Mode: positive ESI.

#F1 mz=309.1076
tall [>30%]	273.0855 [C14H13N2O4+ (loss of 2 H2O)] 243.0768 [C13H11N2O3+ (loss of CH6O3)]
medium [5-30%]	291.0950 [C14H15N2O5+ (loss of H2O)] 274.0903 214.0724 [C12H10N2O2+•] 136.0728 213.0660 [C12H9N2O2+ (loss of C2H8O4)] 227.0791 261.0818 255.0753 [C14H11N2O3+ (loss of 3 H2O)] 244.0760
short [<5%]	292.1024 174.0526 245.0917 160.0410 229.0939 144.0427 161.0421 256.0761 199.0880
Call: Tentative composition C14H17N2O6+. Eluted at 0.5 min.

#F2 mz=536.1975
tall [>30%]	298.0915 [C13H16NO7+] 196.0610 178.0496 [C9H8NO3+] 154.0505 143.0695 [C7H11O3+] 280.0800 [C13H14NO6+] 316.1018 [C13H18NO8+] 166.0494 [C8H8NO3+] 97.0286 [C5H5O2+]
medium [5-30%]	262.0727 208.0590 [C10H10NO4+] 85.0292 299.0968 127.0386 [C6H7O3+] 244.0596 [C13H10NO4+] 136.0396 [C7H6NO2+] 220.0604 [C11H10NO4+] 203.0923 [C12H13NO2+•] 190.0473 179.0555 197.0620 145.0485 [C6H9O4+] 317.1035 155.0515 202.0495 [C11H8NO3+] 127.0751 [C7H11O2+] 185.0797 [C9H13O4+] 281.0850 148.0385 [C8H6NO2+] 160.0385 [C9H6NO2+] 300.0982 167.0642 113.0624 141.0551 109.0302 144.0732
Call: Likely formula C22H33NO14 ([M+H]+, ion C22H34NO14+). A better scan would help confirm this. Eluted at 0.8 min.

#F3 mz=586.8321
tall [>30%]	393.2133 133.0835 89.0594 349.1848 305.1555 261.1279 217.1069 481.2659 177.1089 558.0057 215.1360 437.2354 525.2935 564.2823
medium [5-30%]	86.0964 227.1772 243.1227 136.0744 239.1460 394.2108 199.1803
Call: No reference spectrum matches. Formula: undetermined. Fragments with one fitting formula: 89.0594 C4H9O2+, 86.0964 C5H12N+. Often a marker: 89.0594 (polyethylene glycol unit), 86.0964 (leucine or isoleucine immonium); isomers are possible. Eluted at 3.8 min.

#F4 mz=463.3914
tall [>30%]	427.3683 [C28H47N2O+ (loss of 2 H2O)] 445.3795 [C28H49N2O2+ (loss of H2O)] 463.3891 [precursor] 428.3665 410.3419 [C28H44NO+ (loss of 2 H2O + NH3)]
medium [5-30%]	446.3859 [C28H50N2O2+•] 411.3467 321.2595 447.3880 215.1793 [C16H23+] 429.3600 339.2688 126.0890
short [<5%]	147.1158 [C11H15+] 340.2684 161.1308 [C12H17+] 445.3064
Call: Likely formula C28H50N2O3 ([M+H]+, ion C28H51N2O3+). Class: Steroids and steroid derivatives. A better scan would help confirm this. Eluted at 4.8 min.

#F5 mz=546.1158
tall [>30%]	510.0920 [C27H16N3O8+ (loss of 2 H2O)] 528.1041 [C27H18N3O9+ (loss of H2O)] 492.0823 [C27H14N3O7+ (loss of 3 H2O)] 511.0994 [C27H17N3O8+•] 546.1171 [precursor]
medium [5-30%]	529.1061 337.2531 493.0831 464.0824 497.3397 512.1013 530.1139 490.2887 319.2426
short [<5%]	482.1060 162.1125
Call: Likely formula C27H19N3O10 ([M+H]+, ion C27H20N3O10+). Eluted at 5.1 min.
Possible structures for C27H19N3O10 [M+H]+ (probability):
0.16 O=C(O)c1cc(N=C2C=C(Nc3ccc(O)c(C(=O)O)c3)C(=Nc3ccc(O)c(C(=O)O)c3)C=C2O)ccc1O
0.84 none of these

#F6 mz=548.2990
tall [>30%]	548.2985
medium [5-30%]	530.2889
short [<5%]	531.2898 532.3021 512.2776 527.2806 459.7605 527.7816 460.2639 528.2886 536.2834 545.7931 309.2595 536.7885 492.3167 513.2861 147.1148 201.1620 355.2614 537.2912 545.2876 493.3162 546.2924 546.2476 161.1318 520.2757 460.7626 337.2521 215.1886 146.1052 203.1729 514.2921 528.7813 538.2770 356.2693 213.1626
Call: Tentative composition C33H42NO6+. Eluted at 5.8 min.

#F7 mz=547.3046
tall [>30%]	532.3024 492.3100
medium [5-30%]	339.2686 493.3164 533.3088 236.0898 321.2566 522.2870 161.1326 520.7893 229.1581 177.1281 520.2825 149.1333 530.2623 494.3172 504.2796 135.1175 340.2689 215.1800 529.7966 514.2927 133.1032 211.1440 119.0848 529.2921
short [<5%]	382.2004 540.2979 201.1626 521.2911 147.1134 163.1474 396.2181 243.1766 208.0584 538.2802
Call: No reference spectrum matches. Formula: undetermined. Fragments with one fitting formula: 161.1326 C12H17+, 119.0848 C9H11+. Eluted at 6.2 min.

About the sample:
Species: Homo sapiens
MS platform: impact
Material: feces
Clinical group: Crohn's disease
Treatment: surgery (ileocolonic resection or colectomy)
Data set: SEED Grants - IBD Fecal
Repository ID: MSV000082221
